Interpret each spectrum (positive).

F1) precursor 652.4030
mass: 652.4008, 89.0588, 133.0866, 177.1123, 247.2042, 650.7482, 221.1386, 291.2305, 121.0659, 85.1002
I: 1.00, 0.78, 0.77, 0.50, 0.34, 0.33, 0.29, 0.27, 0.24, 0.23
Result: Low-mass fragments fit 133.0866 C6H13O3+, 89.0588 C4H9O2+, 85.1002 C6H13+. Often a marker: 133.0866 (polyethylene glycol unit), 89.0588 (polyethylene glycol unit); isomers are possible. No formula scored well. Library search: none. Eluted at 6.1 min.

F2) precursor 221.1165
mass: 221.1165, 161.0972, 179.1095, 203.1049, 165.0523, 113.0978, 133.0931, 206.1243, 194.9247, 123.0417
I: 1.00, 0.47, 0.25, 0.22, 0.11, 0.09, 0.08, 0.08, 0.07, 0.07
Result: Ion formula C13H17O3+; adduct and structure open. A better scan would help confirm this. Eluted at 5.9 min.

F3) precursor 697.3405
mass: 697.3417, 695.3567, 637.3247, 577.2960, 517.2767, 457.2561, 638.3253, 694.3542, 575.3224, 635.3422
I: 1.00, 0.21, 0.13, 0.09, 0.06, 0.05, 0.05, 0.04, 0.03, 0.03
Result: Tentative composition C33H54NaO14+. A better scan would help confirm this. Confidence 0.80. Eluted at 6.0 min.
Annotated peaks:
- 457.2561 C25H38NaO6+
- 517.2767 C27H42NaO8+
- 577.2960 C29H46NaO10+
- 635.3422 C32H52NaO11+ (loss of CH2O3)
- 637.3247 C33H49O12+ (loss of H5NaO2)
- 697.3417 C33H54NaO14+ precursor

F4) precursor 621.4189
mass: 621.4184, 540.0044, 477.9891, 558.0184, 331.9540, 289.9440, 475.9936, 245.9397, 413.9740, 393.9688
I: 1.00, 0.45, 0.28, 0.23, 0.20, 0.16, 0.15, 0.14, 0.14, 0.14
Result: Tentative composition C30H62NaO11+. This ion alone may not settle the call. Much of the strong signal is not assigned to this ion. Eluted at 5.9 min.

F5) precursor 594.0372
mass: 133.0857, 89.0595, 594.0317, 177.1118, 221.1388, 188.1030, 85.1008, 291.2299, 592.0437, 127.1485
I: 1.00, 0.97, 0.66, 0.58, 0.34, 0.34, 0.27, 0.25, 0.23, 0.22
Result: Low-mass fragments fit 127.1485 C9H19+, 89.0595 C4H9O2+, 85.1008 C6H13+. Often a marker: 89.0595 (polyethylene glycol unit); isomers are possible. No formula scored well. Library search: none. Eluted at 6.1 min.

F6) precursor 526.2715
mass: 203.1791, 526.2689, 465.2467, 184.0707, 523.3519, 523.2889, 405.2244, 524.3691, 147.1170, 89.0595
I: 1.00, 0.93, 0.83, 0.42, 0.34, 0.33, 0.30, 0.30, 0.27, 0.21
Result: Low-mass fragments fit 147.1170 C11H15+, 89.0595 C4H9O2+. Often a marker: 89.0595 (polyethylene glycol unit); isomers are possible. No formula scored well. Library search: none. Eluted at 6.0 min.

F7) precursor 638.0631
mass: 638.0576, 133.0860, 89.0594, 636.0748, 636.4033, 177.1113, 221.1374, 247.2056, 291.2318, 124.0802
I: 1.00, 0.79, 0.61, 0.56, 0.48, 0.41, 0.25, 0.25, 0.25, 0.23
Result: Low-mass fragments fit 89.0594 C4H9O2+. Often a marker: 89.0594 (polyethylene glycol unit); isomers are possible. No formula scored well. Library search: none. Eluted at 6.1 min.

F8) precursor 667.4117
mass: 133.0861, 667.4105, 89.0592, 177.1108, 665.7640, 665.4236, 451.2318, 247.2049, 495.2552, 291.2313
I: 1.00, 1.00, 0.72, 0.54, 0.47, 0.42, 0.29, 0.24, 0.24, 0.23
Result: Low-mass fragments fit 89.0592 C4H9O2+. Often a marker: 89.0592 (polyethylene glycol unit); isomers are possible. No formula scored well. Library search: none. Eluted at 6.1 min.

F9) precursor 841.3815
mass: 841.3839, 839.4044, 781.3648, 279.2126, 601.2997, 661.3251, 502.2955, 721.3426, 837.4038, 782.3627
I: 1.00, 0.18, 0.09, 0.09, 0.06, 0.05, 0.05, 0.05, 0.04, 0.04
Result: Tentative composition C41H54N8NaO10+. A better scan would help confirm this. Confidence 0.68. Eluted at 6.0 min.
Annotated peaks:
- 279.2126 C10H27N6O3+
- 781.3648 C39H50N8NaO8+ (loss of C2H4O2)
- 782.3627 C40H51N6NaO9+•
- 841.3839 C41H54N8NaO10+ precursor

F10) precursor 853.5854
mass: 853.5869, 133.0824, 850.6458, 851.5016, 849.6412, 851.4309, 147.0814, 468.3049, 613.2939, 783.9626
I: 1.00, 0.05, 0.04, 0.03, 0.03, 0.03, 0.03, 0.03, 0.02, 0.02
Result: Tentative composition C42H86NaO15+. This ion alone may not settle the call. Eluted at 6.1 min.

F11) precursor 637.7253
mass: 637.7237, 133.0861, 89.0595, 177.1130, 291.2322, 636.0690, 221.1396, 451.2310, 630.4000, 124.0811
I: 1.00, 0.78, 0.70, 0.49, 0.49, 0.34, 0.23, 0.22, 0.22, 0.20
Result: Low-mass fragments fit 89.0595 C4H9O2+. Often a marker: 89.0595 (polyethylene glycol unit); isomers are possible. No formula scored well. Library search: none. Eluted at 6.1 min.

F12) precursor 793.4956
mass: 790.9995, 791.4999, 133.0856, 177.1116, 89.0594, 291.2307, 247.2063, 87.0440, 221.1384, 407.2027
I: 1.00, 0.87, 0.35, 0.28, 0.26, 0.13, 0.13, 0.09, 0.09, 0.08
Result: Low-mass fragments fit 89.0594 C4H9O2+, 87.0440 C4H7O2+. Often a marker: 89.0594 (polyethylene glycol unit); isomers are possible. No formula scored well. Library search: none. Eluted at 6.2 min.

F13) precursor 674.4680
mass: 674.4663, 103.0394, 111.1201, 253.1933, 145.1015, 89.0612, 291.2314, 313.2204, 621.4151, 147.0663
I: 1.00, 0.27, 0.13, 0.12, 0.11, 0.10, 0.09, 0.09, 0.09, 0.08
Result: Tentative composition C32H68NO13+. A better scan would help confirm this. Eluted at 5.9 min.

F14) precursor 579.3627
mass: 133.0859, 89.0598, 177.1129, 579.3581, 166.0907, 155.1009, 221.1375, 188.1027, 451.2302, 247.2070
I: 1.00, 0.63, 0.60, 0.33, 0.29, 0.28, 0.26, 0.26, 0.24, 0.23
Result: Low-mass fragments fit 89.0598 C4H9O2+. Often a marker: 89.0598 (polyethylene glycol unit); isomers are possible. No formula scored well. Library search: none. Eluted at 6.1 min.

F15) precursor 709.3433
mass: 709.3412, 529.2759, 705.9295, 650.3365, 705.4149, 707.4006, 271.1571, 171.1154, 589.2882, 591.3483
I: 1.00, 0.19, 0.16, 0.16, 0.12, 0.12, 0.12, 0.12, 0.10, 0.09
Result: Tentative composition C34H54NaO14+. A better scan would help confirm this. Eluted at 6.0 min.

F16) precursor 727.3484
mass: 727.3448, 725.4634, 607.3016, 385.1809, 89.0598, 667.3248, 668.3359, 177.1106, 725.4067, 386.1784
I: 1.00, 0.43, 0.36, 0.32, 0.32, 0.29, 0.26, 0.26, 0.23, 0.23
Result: Neutral losses: C2H4O2 to 667.3248. Low-mass fragments fit 89.0598 C4H9O2+. Often a marker: 89.0598 (polyethylene glycol unit); isomers are possible. No formula scored well. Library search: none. Eluted at 6.0 min.

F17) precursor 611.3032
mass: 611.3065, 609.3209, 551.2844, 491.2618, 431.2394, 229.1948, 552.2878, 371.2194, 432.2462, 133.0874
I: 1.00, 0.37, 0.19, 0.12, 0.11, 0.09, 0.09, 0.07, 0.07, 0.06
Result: Tentative composition C29H48NaO12+. A better scan would help confirm this. Confidence 0.81. Eluted at 5.9 min.
Annotated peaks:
- 229.1948 C17H25+
- 371.2194 C21H32NaO4+
- 431.2394 C23H36NaO6+
- 432.2462 C23H37NaO6+•
- 611.3065 C29H48NaO12+ precursor

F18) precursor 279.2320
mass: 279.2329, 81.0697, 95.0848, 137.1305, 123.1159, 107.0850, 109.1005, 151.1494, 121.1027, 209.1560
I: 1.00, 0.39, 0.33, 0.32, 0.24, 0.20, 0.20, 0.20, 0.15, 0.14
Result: Ion formula C18H31O2+; adduct and structure open. Eluted at 5.9 min.

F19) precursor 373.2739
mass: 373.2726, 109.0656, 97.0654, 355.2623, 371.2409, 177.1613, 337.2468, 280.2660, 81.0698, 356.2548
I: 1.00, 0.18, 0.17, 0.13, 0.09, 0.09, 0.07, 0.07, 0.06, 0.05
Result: Ion formula C24H37O3+; adduct and structure open. Eluted at 6.0 min.

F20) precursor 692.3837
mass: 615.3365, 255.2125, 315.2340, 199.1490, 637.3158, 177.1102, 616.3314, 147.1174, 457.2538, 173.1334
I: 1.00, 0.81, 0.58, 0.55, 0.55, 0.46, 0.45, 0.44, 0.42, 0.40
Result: Tentative composition C33H58NO14+. A better scan would help confirm this. Eluted at 6.1 min.

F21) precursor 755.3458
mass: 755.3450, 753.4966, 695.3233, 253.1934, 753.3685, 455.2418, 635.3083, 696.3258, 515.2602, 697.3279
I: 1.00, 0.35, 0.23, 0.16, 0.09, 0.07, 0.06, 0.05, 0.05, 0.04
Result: Tentative composition C35H56NaO16+. This ion alone may not settle the call. Confidence 0.70. Eluted at 5.9 min.
Annotated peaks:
- 455.2418 C25H36NaO6+
- 515.2602 C27H40NaO8+
- 635.3083 C33H47O12+
- 695.3233 C33H52NaO14+ (loss of C2H4O2)
- 755.3450 C35H56NaO16+ precursor

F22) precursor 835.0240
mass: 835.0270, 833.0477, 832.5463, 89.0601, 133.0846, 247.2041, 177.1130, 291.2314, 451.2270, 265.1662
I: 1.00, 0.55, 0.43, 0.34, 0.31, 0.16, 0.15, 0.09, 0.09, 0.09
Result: Low-mass fragments fit 89.0601 C4H9O2+. Often a marker: 89.0601 (polyethylene glycol unit); isomers are possible. No formula scored well. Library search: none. Eluted at 6.2 min.

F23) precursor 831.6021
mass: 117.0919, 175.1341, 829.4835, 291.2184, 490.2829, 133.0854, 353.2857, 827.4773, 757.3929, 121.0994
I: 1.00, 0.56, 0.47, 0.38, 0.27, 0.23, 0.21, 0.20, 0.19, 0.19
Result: Tentative composition C42H87O15+. A better scan would help confirm this. Eluted at 6.1 min.

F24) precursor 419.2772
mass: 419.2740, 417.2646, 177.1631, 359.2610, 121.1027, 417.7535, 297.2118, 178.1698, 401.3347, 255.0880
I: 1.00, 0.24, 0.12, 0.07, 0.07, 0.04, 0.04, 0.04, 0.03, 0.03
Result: No formula scored well. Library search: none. Eluted at 5.9 min.

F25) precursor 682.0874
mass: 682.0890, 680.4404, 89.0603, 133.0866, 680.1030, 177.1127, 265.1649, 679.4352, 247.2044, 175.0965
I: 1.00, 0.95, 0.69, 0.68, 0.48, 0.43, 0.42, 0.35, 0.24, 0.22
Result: Low-mass fragments fit 133.0866 C6H13O3+, 89.0603 C4H9O2+. Often a marker: 133.0866 (polyethylene glycol unit), 89.0603 (polyethylene glycol unit); isomers are possible. No formula scored well. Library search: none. Eluted at 6.1 min.

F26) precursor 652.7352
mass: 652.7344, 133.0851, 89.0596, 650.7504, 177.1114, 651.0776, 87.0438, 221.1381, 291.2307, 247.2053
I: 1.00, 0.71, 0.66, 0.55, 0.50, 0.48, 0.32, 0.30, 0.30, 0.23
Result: Low-mass fragments fit 89.0596 C4H9O2+, 87.0438 C4H7O2+. Often a marker: 89.0596 (polyethylene glycol unit); isomers are possible. No formula scored well. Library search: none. Eluted at 6.1 min.

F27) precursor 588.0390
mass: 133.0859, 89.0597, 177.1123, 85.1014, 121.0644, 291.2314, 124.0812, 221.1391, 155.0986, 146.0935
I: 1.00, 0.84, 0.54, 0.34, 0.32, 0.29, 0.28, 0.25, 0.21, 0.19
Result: Low-mass fragments fit 89.0597 C4H9O2+, 85.1014 C6H13+. Often a marker: 89.0597 (polyethylene glycol unit); isomers are possible. No formula scored well. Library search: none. Eluted at 6.2 min.

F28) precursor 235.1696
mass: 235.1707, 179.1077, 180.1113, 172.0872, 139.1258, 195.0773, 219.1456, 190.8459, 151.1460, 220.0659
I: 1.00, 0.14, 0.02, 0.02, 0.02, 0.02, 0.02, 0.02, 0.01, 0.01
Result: C15H23O2+; most likely C15H22O2 as [M+H]+. No structure assigned. Confidence 0.72. Eluted at 5.9 min.
Annotated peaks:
- 179.1077 C11H15O2+ (loss of C4H8)
- 235.1707 C15H23O2+ precursor

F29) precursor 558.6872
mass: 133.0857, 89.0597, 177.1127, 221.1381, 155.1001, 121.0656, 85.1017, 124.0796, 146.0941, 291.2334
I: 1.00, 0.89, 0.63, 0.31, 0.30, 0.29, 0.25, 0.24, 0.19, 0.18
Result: Low-mass fragments fit 121.0656 C8H9O+, 89.0597 C4H9O2+, 85.1017 C6H13+. Often a marker: 89.0597 (polyethylene glycol unit); isomers are possible. No formula scored well. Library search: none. Eluted at 6.2 min.

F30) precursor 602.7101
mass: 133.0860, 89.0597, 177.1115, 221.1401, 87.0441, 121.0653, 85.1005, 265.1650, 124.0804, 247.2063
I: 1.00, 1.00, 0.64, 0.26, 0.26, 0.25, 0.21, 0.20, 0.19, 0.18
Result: Low-mass fragments fit 121.0653 C8H9O+, 89.0597 C4H9O2+, 87.0441 C4H7O2+, 85.1005 C6H13+. Often a marker: 89.0597 (polyethylene glycol unit); isomers are possible. No formula scored well. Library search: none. Eluted at 6.2 min.

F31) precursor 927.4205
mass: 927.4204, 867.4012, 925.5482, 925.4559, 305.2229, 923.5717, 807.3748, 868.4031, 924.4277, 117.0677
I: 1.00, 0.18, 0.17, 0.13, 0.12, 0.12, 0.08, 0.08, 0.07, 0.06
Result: Neutral losses: C2H4O2 to 867.4012. No formula scored well. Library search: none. Eluted at 6.1 min.

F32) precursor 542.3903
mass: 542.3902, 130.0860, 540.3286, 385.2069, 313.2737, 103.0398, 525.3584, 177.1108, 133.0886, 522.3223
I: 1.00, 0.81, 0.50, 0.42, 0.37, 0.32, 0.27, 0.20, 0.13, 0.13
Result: Ion formula C26H56NO10+; adduct and structure open. A better scan would help confirm this. Confidence 0.96. Eluted at 5.9 min.
Annotated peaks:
- 103.0398 C4H7O3+
- 385.2069 C16H33O10+
- 542.3902 C26H56NO10+ precursor

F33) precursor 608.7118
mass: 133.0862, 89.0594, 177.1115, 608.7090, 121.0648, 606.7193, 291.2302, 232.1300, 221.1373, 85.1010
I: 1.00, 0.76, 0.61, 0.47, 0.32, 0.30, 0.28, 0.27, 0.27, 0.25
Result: Low-mass fragments fit 133.0862 C6H13O3+, 89.0594 C4H9O2+, 85.1010 C6H13+. Often a marker: 133.0862 (polyethylene glycol unit), 89.0594 (polyethylene glycol unit); isomers are possible. No formula scored well. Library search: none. Eluted at 6.1 min.

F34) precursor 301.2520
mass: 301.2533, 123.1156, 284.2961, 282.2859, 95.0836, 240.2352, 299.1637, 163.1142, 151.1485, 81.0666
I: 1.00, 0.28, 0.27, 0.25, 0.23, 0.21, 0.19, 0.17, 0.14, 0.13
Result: Ion formula C21H33O+; adduct and structure open. Eluted at 6.0 min.

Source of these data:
Sample origin: Homo sapiens
Acquired on: maXis
Study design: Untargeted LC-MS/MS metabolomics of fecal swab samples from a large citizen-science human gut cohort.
Material: feces
Extract: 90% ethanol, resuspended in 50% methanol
Clinical group: unhealthy (not otherwise specified)
Dataset: AmericanGut3K dataset
